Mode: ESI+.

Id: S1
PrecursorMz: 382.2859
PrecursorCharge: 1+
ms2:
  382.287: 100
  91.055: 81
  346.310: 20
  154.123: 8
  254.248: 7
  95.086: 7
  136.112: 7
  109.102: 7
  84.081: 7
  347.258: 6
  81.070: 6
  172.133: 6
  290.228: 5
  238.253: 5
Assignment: Tentative formulas, best first: C24H36N3O+ (score 0.09, explains 57%). Precursor loses HCl to 346.310. Low-mass fragments fit 136.112 C9H14N+, 109.102 C8H13+, 95.086 C7H11+, 91.055 C7H7+, 84.081 C5H10N+, 81.070 C6H9+. Elutes at 591 s.

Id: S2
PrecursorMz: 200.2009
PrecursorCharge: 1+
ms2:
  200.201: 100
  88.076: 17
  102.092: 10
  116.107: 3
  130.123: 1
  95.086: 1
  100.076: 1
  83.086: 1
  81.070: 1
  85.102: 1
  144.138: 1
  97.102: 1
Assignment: Likely Dodecanamide, CCCCCCCCCCCC(N)=O or a close isomer (C12H25NO, [M+H]+). Likely class: Fatty Acyls. Confidence 0.82. Elutes at 598 s.
Structure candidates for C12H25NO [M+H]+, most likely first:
  Dodecanamide, CCCCCCCCCCCC(N)=O, p=82%
  none of these, p=18%
Peak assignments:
  81.070 C6H9+
  83.086 C6H11+
  85.102 C6H13+
  88.076 C4H10NO+
  95.086 C7H11+
  100.076 C5H10NO+
  102.092 C5H12NO+ loss of C7H14
  116.107 C6H14NO+ loss of C6H12
  130.123 C7H16NO+ loss of C5H10
  144.138 C8H18NO+ loss of C4H8
  200.201 precursor

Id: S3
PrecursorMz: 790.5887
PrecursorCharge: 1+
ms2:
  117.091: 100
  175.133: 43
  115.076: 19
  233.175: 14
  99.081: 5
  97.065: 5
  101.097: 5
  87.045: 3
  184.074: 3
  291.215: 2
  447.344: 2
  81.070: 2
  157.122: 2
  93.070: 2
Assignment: Likely CC(O)COC(C)COC(C)COC(C)COC(C)COC(C)COC(C)COC(C)COC(C)COC(C)COC(C)COC(C)COC(C)CO (C39H80O14, [M+NH4]+). Likely class: Organooxygen compounds. Confidence 0.76. Elutes at 599 s.
Structure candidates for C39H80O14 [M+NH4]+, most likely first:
  CC(O)COC(C)COC(C)COC(C)COC(C)COC(C)COC(C)COC(C)COC(C)COC(C)COC(C)COC(C)COC(C)CO, p=76%
  none of these, p=24%
Peak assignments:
  97.065 C6H9O+
  99.081 C6H11O+
  101.097 C6H13O+
  115.076 C6H11O2+
  117.091 C6H13O2+
  175.133 C9H19O3+
  233.175 C12H25O4+

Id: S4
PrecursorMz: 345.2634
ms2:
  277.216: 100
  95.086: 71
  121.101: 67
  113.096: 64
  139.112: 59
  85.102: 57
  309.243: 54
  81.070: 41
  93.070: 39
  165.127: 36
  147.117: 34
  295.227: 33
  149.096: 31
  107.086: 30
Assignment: Ion formula C19H37O5+; adduct and structure open. Likely class: Fatty Acyls. Confidence 0.98. Elutes at 600 s.
Peak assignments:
  81.070 C6H9+
  85.102 C6H13+
  93.070 C7H9+
  95.086 C7H11+
  107.086 C8H11+
  113.096 C7H13O+
  121.101 C9H13+
  139.112 C9H15O+
  147.117 C11H15+
  149.096 C10H13O+
  165.127 C11H17O+
  295.227 C18H31O3+ loss of CH6O2
  309.243 C19H33O3+ loss of 2 H2O

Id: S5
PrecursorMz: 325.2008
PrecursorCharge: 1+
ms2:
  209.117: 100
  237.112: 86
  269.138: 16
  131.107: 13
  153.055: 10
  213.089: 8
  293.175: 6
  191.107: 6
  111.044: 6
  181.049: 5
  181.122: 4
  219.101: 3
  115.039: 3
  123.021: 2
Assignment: C18H29O5+; most likely C18H28O5 as [M+H]+. No structure assigned. Confidence 0.83. Elutes at 601 s.
Peak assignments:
  111.044 C6H7O2+
  131.107 C7H15O2+
  153.055 C8H9O3+
  181.049 C9H9O4+
  191.107 C12H15O2+
  209.117 C12H17O3+
  237.112 C13H17O4+ loss of C5H12O
  293.175 C17H25O4+ loss of CH4O

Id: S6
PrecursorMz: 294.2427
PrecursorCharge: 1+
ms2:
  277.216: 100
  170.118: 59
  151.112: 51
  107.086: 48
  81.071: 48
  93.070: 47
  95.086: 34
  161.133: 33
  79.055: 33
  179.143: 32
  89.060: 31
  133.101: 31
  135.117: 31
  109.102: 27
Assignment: Ion formula C18H32NO2+; adduct and structure open. Confidence 0.98. Elutes at 601 s.
Peak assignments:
  79.055 C6H7+
  81.071 C6H9+
  93.070 C7H9+
  95.086 C7H11+
  107.086 C8H11+
  109.102 C8H13+
  133.101 C10H13+
  135.117 C10H15+
  151.112 C10H15O+
  161.133 C12H17+
  170.118 C9H16NO2+
  179.143 C12H19O+

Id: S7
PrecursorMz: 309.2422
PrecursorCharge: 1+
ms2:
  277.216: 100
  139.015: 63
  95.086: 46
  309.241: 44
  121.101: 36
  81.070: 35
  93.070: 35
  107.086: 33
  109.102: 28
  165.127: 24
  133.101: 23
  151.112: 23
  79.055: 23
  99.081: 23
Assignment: Ion formula C19H33O3+; adduct and structure open. Confidence 1.00. Elutes at 601 s.
Peak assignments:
  79.055 C6H7+
  81.070 C6H9+
  93.070 C7H9+
  95.086 C7H11+
  99.081 C6H11O+
  107.086 C8H11+
  109.102 C8H13+
  121.101 C9H13+
  133.101 C10H13+
  151.112 C10H15O+
  165.127 C11H17O+
  309.241 precursor

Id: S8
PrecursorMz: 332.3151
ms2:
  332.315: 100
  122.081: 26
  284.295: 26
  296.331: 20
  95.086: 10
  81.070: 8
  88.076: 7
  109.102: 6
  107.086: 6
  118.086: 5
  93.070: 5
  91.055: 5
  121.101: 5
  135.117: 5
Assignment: Best ion formula, uncertain: C19H42NO3+. A better scan would help confirm this. Confidence 0.66. Elutes at 607 s.
Peak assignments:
  81.070 C6H9+
  88.076 C4H10NO+
  91.055 C7H7+
  93.070 C7H9+
  95.086 C7H11+
  107.086 C8H11+
  109.102 C8H13+
  118.086 C5H12NO2+
  121.101 C9H13+
  122.081 C4H12NO3+
  135.117 C10H15+
  332.315 precursor

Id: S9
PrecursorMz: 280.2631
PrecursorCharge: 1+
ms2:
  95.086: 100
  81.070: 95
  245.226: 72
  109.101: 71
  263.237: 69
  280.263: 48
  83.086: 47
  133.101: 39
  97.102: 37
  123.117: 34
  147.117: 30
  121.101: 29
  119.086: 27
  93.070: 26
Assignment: Probably FA 18:2 amide, C18H33NO, as [M+H]+. Confidence 0.79. Elutes at 607 s.
Peak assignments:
  81.070 C6H9+
  83.086 C6H11+
  93.070 C7H9+
  95.086 C7H11+
  97.102 C7H13+
  109.101 C8H13+
  119.086 C9H11+
  121.101 C9H13+
  123.117 C9H15+
  133.101 C10H13+
  147.117 C11H15+
  245.226 C18H29+ loss of H2O + NH3
  263.237 C18H31O+ loss of NH3
  280.263 precursor

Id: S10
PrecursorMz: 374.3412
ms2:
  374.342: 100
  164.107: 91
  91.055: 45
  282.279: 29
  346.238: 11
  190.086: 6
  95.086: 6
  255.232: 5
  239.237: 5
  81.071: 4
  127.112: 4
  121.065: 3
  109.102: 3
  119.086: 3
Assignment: C25H44NO+; most likely C25H43NO as [M+H]+. No structure assigned. Confidence 0.75. Elutes at 608 s.
Peak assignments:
  81.071 C6H9+
  91.055 C7H7+
  95.086 C7H11+
  127.112 C8H15O+
  164.107 C10H14NO+
  239.237 C16H31O+
  282.279 C18H36NO+ loss of C7H8
  374.342 precursor

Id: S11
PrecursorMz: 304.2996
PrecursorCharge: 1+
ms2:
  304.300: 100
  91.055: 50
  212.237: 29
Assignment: [M]+ of C21H38N: Benzododecinium, CCCCCCCCCCCC[N+](C)(C)Cc1ccccc1, or an isomer much like it. Likely class: Benzene and substituted derivatives. Confidence 0.97. Elutes at 609 s.
Structure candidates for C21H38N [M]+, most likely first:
  Benzododecinium, CCCCCCCCCCCC[N+](C)(C)Cc1ccccc1, p=97%
  none of these, p=3%
Peak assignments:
  91.055 C7H7+
  212.237 C14H30N+ loss of C7H8
  304.300 precursor

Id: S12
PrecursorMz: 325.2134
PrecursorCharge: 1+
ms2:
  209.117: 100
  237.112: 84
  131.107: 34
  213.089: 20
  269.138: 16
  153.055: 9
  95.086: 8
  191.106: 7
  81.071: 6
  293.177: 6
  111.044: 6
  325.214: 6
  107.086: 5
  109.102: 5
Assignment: Best ion formula, uncertain: C15H34O5P+. A better scan would help confirm this. Some main peaks are unassigned, so the spectrum may be mixed. Elutes at 609 s.

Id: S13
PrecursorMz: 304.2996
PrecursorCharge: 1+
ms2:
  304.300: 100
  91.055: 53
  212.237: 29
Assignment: [M]+ of C21H38N: Benzododecinium, CCCCCCCCCCCC[N+](C)(C)Cc1ccccc1, or an isomer much like it. Likely class: Benzene and substituted derivatives. Confidence 0.97. Elutes at 615 s.
Structure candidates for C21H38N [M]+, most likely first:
  Benzododecinium, CCCCCCCCCCCC[N+](C)(C)Cc1ccccc1, p=97%
  none of these, p=3%
Peak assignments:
  91.055 C7H7+
  212.237 C14H30N+ loss of C7H8
  304.300 precursor

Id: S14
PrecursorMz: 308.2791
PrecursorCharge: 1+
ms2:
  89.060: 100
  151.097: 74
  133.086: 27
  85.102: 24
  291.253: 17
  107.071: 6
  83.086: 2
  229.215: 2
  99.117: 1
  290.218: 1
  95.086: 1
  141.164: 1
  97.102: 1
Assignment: [M+NH4]+ of C16H34O4; a weak lead is 2-[2-(2-decoxyethoxy)ethoxy]ethanol, CCCCCCCCCCOCCOCCOCCO or something close to it. Likely class: Organooxygen compounds. Confidence 0.56. Elutes at 617 s.
Structure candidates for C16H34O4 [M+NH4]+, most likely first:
  2-[2-(2-decoxyethoxy)ethoxy]ethanol, CCCCCCCCCCOCCOCCOCCO, p=56%
  2-[2-[2-(8-methylnonoxy)ethoxy]ethoxy]ethanol, CC(C)CCCCCCCOCCOCCOCCO, p=11%
  none of these, p=33%
Peak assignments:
  85.102 C6H13+
  107.071 C4H11O3+
  151.097 C6H15O4+
  291.253 C16H35O4+ loss of NH3

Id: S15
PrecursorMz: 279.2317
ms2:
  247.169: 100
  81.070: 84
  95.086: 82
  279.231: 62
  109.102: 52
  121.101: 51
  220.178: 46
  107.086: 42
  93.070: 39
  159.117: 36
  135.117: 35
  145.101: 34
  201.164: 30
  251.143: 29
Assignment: Low-mass fragments fit 135.117 C10H15+, 121.101 C9H13+, 109.102 C8H13+, 107.086 C8H11+, 95.086 C7H11+, 93.070 C7H9+, 81.070 C6H9+. Elutes at 617 s.

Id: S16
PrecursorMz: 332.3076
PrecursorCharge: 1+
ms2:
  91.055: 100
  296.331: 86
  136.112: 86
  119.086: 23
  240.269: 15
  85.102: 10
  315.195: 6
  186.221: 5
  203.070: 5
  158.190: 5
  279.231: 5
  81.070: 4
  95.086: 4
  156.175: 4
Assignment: Precursor loses HCl to 296.331. Low-mass fragments fit 136.112 C9H14N+, 119.086 C9H11+, 91.055 C7H7+, 85.102 C6H13+. Elutes at 617 s.

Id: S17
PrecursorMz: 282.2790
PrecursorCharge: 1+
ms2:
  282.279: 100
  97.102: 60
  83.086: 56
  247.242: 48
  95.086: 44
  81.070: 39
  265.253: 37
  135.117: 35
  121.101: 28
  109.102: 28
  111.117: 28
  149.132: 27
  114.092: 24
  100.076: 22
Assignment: A weak lead: FA 18:1 amide, C18H35NO, [M+H]+. Confidence 0.52. Elutes at 619 s.
Peak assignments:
  81.070 C6H9+
  83.086 C6H11+
  95.086 C7H11+
  97.102 C7H13+
  100.076 C5H10NO+
  109.102 C8H13+
  111.117 C8H15+
  114.092 C6H12NO+
  121.101 C9H13+
  135.117 C10H15+
  149.132 C11H17+
  247.242 C18H31+ loss of H2O + NH3
  265.253 C18H33O+ loss of NH3
  282.279 precursor

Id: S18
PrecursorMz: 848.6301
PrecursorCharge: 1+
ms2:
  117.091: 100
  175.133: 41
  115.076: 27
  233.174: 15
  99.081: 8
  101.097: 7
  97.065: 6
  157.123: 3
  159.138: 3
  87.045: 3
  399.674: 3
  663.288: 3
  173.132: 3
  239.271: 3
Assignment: Likely CC(O)COC(C)COC(C)COC(C)COC(C)COC(C)COC(C)COC(C)COC(C)COC(C)COC(C)COC(C)COC(C)COC(C)CO (C42H86O15, [M+NH4]+). Likely class: Organooxygen compounds. Confidence 0.78. Elutes at 620 s.
Structure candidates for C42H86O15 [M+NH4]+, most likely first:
  CC(O)COC(C)COC(C)COC(C)COC(C)COC(C)COC(C)COC(C)COC(C)COC(C)COC(C)COC(C)COC(C)COC(C)CO, p=78%
  none of these, p=22%
Peak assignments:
  97.065 C6H9O+
  99.081 C6H11O+
  101.097 C6H13O+
  115.076 C6H11O2+
  117.091 C6H13O2+
  175.133 C9H19O3+

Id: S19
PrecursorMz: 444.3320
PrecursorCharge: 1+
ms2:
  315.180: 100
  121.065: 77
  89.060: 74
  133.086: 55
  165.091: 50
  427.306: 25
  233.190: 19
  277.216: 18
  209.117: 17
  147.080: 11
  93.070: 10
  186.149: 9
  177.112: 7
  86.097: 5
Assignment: Ion formula C24H46NO6+; adduct and structure open. Likely class: Benzene and substituted derivatives. Confidence 1.00. Elutes at 620 s.
Peak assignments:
  93.070 C7H9+
  121.065 C8H9O+
  147.080 C10H11O+
  165.091 C10H13O2+
  186.149 C10H20NO2+
  209.117 C12H17O3+
  233.190 C16H25O+
  427.306 C24H43O6+ loss of NH3

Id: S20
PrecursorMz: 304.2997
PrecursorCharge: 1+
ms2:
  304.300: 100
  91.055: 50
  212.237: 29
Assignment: [M]+ of C21H38N: Benzododecinium, CCCCCCCCCCCC[N+](C)(C)Cc1ccccc1, or an isomer much like it. Likely class: Benzene and substituted derivatives. Confidence 0.97. Elutes at 621 s.
Structure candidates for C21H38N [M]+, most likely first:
  Benzododecinium, CCCCCCCCCCCC[N+](C)(C)Cc1ccccc1, p=97%
  none of these, p=3%
Peak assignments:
  91.055 C7H7+
  212.237 C14H30N+ loss of C7H8
  304.300 precursor

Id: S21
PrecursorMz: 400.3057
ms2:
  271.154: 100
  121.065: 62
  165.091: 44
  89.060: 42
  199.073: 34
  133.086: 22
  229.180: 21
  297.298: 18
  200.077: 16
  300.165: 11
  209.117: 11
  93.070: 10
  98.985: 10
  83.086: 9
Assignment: [M+NH4]+ of C22H38O5; a weak lead is Triton X-45(n=4), CC(C)(C)CC(C)(C)c1ccc(OCCOCCOCCOCCO)cc1 or something close to it. Confidence 0.51. Elutes at 621 s.
Structure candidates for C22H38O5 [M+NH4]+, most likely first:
  Triton X-45(n=4), CC(C)(C)CC(C)(C)c1ccc(OCCOCCOCCOCCO)cc1, p=35%
  none of these, p=65%
Peak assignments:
  83.086 C6H11+
  93.070 C7H9+
  121.065 C8H9O+
  165.091 C10H13O2+
  209.117 C12H17O3+
  229.180 C13H25O3+
  271.154 C14H23O5+

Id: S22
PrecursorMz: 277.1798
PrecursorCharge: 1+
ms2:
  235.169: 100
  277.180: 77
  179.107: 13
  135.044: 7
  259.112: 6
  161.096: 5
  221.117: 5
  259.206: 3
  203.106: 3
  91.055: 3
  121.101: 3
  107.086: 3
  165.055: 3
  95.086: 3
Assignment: C17H25O3+; most likely C17H24O3 as [M+H]+. No structure assigned. Confidence 0.70. Elutes at 621 s.
Structure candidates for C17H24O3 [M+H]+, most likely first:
  (3,6-ditert-butyl-2-formylphenyl) acetate, CC(=O)Oc1c(C(C)(C)C)ccc(C(C)(C)C)c1C=O, p=9%
  (2,6-ditert-butyl-4-formylphenyl) acetate, CC(=O)Oc1c(C(C)(C)C)cc(C=O)cc1C(C)(C)C, p=4%
  CC(=O)OC=C1C=C(C(C)(C)C)C(=O)C(C(C)(C)C)=C1, p=3%
  none of these, p=84%
Peak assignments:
  135.044 C8H7O2+
  161.096 C11H13O+
  179.107 C11H15O2+ loss of C6H10O
  221.117 C13H17O3+ loss of C4H8
  235.169 C15H23O2+ loss of C2H2O
  277.180 precursor

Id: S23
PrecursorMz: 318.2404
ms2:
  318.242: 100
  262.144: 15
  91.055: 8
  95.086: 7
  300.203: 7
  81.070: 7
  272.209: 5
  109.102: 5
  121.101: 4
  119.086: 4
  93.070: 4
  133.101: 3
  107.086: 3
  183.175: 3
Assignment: Ion formula C18H33NNaO2+; adduct and structure open. This ion alone may not settle the call. Confidence 0.94. Elutes at 622 s.
Peak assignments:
  81.070 C6H9+
  91.055 C7H7+
  93.070 C7H9+
  95.086 C7H11+
  107.086 C8H11+
  109.102 C8H13+
  119.086 C9H11+
  121.101 C9H13+
  133.101 C10H13+
  183.175 C12H23O+
  318.242 precursor

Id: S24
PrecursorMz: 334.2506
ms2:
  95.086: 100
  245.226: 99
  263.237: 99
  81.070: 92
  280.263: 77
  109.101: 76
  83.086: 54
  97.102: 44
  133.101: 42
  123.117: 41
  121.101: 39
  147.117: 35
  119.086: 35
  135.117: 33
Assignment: Low-mass fragments fit 135.117 C10H15+, 133.101 C10H13+, 123.117 C9H15+, 121.101 C9H13+, 119.086 C9H11+, 109.101 C8H13+, 97.102 C7H13+, 95.086 C7H11+, 83.086 C6H11+, 81.070 C6H9+. Elutes at 622 s.

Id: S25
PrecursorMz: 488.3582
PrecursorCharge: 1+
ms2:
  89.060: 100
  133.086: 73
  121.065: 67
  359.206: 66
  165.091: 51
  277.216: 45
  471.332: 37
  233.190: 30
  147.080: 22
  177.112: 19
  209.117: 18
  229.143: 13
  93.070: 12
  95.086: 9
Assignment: Likely CC(C)(C)CC(C)(C)c1ccc(OCCOCCOCCOCCOCCOCCO)cc1 (C26H46O7, [M+NH4]+). Likely class: Benzene and substituted derivatives. Confidence 0.76. Elutes at 623 s.
Structure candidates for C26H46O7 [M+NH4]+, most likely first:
  CC(C)(C)CC(C)(C)c1ccc(OCCOCCOCCOCCOCCOCCO)cc1, p=76%
  none of these, p=24%
Peak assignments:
  93.070 C7H9+
  95.086 C7H11+
  121.065 C8H9O+
  147.080 C10H11O+
  165.091 C10H13O2+
  209.117 C12H17O3+
  229.143 C12H21O4+
  233.190 C16H25O+ from *CCOc1ccc(C(C)(C)CC(C)(C)C)cc1
  471.332 C26H47O7+ loss of NH3

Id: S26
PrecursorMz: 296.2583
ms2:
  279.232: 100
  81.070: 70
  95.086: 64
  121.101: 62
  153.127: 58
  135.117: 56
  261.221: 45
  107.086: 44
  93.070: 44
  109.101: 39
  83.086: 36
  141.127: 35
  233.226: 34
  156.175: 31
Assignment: Ion formula C18H34NO2+; adduct and structure open. Confidence 1.00. Elutes at 624 s.
Peak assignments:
  81.070 C6H9+
  83.086 C6H11+
  93.070 C7H9+
  95.086 C7H11+
  107.086 C8H11+
  109.101 C8H13+
  121.101 C9H13+
  135.117 C10H15+
  141.127 C9H17O+
  153.127 C10H17O+
  156.175 C10H22N+
  233.226 C17H29+ loss of CH5NO2
  261.221 C18H29O+ loss of H2O + NH3

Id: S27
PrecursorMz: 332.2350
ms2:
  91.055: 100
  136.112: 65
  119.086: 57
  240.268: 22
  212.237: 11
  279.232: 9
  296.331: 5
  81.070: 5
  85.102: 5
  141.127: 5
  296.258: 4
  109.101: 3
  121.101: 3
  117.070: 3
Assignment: Tentative formulas, best first: C17H35NO3P+ (score 0.09, explains 69%). Low-mass fragments fit 136.112 C9H14N+, 119.086 C9H11+, 91.055 C7H7+. Elutes at 624 s.

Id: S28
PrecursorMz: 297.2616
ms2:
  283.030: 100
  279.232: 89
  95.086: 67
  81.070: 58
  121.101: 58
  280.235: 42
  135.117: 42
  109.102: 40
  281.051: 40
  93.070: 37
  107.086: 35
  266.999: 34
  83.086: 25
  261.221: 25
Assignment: Ion formula C18H34NO2+; adduct and structure open. What was isolated is the M+1 isotope of that ion. Confidence 0.98. Elutes at 625 s.

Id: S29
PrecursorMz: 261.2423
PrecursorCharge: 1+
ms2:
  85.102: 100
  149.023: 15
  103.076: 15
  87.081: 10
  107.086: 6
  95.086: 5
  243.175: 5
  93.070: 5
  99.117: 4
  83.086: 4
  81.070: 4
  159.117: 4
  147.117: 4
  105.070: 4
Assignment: C15H33O3+; most likely C15H32O3 as [M+H]+. No structure assigned. Confidence 0.83. Elutes at 633 s.
Structure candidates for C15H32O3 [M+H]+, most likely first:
  CCCCCCCCCCOCCOCC(C)O (in silico), p=12%
  none of these, p=88%
Peak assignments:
  81.070 C6H9+
  83.086 C6H11+
  85.102 C6H13+
  87.081 C5H11O+
  93.070 C7H9+
  95.086 C7H11+
  99.117 C7H15+
  103.076 C5H11O2+
  107.086 C8H11+

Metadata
Source given for the study: environmental samples
Instrument: Q Exactive
Preparation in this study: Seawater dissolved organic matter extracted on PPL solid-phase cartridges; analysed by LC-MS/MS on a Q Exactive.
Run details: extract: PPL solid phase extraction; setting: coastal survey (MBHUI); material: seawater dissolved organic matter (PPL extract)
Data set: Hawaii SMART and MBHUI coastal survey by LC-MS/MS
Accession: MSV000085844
